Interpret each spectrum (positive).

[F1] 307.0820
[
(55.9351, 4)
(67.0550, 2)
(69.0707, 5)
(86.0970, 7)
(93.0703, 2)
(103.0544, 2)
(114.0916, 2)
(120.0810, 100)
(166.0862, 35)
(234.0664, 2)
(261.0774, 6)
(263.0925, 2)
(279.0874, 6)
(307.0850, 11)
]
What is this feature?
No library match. No formula scored well. Fragments with one fitting formula: 120.0810 C8H10N+, 86.0970 C5H12N+, 69.0707 C5H9+. Commonly read as 120.0810 (phenylalanine immonium), though other structures fit. Eluted at 4.3 min.

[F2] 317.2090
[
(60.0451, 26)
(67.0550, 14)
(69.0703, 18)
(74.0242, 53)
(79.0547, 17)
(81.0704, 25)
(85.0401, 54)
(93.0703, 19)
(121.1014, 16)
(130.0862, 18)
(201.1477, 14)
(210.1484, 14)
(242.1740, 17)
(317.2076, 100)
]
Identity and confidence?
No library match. Candidate ion formulas, none certain: C15H29N2O5+ (score 0.56, explains 100%). If right, neutral C15H28N2O5, [M+H]+. If C15H29N2O5+: fragments: 242.1740 C13H24NO3+, 210.1484 C12H20NO2+, 201.1477 C11H21O3+, 130.0862 C6H12NO2+, 121.1014 C9H13+, 93.0703 C7H9+, 85.0401 C3H5N2O+, 81.0704 C6H9+, 79.0547 C6H7+, 74.0242 C2H4NO2+, 69.0703 C5H9+, 67.0550 C5H7+, 60.0451 C2H6NO+. Eluted at 4.3 min.

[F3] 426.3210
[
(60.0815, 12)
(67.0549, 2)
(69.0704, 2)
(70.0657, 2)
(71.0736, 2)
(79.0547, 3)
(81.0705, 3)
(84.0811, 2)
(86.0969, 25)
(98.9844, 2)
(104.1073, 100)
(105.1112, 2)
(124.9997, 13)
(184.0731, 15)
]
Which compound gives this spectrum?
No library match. No formula scored well. Fragments with one fitting formula: 104.1073 C5H14NO+, 86.0969 C5H12N+, 60.0815 C3H10N+. Commonly read as 104.1073 (choline), though other structures fit. Eluted at 4.3 min.

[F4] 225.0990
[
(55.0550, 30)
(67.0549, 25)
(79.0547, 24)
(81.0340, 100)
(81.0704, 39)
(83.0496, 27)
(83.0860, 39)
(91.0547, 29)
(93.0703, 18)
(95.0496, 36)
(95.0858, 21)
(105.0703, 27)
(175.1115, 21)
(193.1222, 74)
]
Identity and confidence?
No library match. No formula scored well. Fragments with one fitting formula: 105.0703 C8H9+, 95.0858 C7H11+, 93.0703 C7H9+, 91.0547 C7H7+, 83.0860 C6H11+, 81.0704 C6H9+, 79.0547 C6H7+, 67.0549 C5H7+, 55.0550 C4H7+. Commonly read as 91.0547 (benzyl or tropylium), though other structures fit. Eluted at 4.3 min.

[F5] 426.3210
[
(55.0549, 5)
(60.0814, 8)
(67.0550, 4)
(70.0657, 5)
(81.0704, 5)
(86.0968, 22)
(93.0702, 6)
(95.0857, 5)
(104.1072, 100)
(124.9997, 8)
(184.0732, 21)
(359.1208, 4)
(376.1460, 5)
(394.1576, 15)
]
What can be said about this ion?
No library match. Candidate ion formulas, none certain: C24H44NO5+ (score 0.53, explains 72%). If C24H44NO5+: fragment formulas: 95.0857 C7H11+, 93.0702 C7H9+, 81.0704 C6H9+, 67.0550 C5H7+, 55.0549 C4H7+. Eluted at 4.3 min.

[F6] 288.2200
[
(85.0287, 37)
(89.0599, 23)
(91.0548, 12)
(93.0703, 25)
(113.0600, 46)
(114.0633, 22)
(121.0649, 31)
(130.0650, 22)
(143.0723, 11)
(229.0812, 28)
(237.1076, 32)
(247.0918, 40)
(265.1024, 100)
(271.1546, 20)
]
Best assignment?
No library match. No formula scored well. Fragments with one fitting formula: 85.0287 C4H5O2+. Eluted at 4.3 min.

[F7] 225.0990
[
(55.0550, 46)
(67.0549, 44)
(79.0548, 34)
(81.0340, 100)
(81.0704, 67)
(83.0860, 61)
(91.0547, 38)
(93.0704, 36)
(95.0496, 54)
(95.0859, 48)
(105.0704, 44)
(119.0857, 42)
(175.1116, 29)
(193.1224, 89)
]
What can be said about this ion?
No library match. No formula scored well. Fragments with one fitting formula: 119.0857 C9H11+, 105.0704 C8H9+, 95.0859 C7H11+, 93.0704 C7H9+, 91.0547 C7H7+, 83.0860 C6H11+, 81.0704 C6H9+, 79.0548 C6H7+, 67.0549 C5H7+, 55.0550 C4H7+. Commonly read as 91.0547 (benzyl or tropylium), though other structures fit. Eluted at 4.3 min.

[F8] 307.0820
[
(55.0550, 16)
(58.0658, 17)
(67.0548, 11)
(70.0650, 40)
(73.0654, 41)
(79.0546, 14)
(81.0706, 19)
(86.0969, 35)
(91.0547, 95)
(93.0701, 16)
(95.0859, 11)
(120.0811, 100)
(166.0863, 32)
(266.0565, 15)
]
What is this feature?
Ion formula C16H11N4O3+; adduct and structure open. This scan alone may not settle the call. Eluted at 4.3 min.

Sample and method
Species: Papio
Mass spectrometer: Q Exactive
Preparation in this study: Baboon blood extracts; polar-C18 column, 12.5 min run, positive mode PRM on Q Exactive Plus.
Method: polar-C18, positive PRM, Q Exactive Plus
Material: blood
Title: Massive UTEP BB Pos PRM 04192019
Accession: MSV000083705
